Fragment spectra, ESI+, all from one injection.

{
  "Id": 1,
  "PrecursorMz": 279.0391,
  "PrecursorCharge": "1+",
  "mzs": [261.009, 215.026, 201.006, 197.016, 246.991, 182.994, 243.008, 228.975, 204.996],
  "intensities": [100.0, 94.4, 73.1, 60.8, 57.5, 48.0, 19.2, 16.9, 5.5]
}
Tentative composition C8H17KO6P+. This ion alone may not settle the call. Some main peaks are unassigned, so the spectrum may be mixed. Retention time: 2.3 min.

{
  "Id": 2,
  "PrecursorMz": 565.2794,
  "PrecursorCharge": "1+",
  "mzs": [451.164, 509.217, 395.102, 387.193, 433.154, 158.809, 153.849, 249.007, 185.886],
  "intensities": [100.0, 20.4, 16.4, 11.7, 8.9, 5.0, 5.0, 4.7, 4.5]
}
Mass differences fit C4H8 to 509.217. Tentative formulas, best first: C34H37N4O4+ 0.09. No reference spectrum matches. Retention time: 5.1 min.

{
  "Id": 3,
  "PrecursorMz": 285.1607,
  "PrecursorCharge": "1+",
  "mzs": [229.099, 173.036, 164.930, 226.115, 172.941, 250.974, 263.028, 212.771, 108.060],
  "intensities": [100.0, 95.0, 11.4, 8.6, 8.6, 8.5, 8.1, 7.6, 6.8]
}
Mass differences fit C4H8 to 229.099. Tentative formulas, best first: C16H26ClO2+ 0.17. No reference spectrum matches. Retention time: 6.1 min.

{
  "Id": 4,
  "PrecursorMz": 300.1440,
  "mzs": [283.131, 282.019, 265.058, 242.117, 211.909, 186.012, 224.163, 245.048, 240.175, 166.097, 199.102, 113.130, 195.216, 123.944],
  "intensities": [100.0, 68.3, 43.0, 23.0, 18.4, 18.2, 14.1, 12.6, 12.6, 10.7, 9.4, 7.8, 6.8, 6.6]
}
Low-mass fragments fit 166.097 C8H12N3O+. Formula: undetermined. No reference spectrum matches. Retention time: 31.5 min.

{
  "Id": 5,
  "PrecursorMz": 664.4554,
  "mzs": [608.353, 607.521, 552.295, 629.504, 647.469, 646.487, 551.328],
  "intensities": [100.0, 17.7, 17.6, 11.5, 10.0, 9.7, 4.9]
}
Tentative composition C42H64O4P+. What was isolated is the M+1 isotope of that ion. Retention time: 32.5 min.

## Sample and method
MS platform: LTQ Velos ETD
Method: LC-MS/MS lipidomics positive mode
Run type: pooled QC
Project: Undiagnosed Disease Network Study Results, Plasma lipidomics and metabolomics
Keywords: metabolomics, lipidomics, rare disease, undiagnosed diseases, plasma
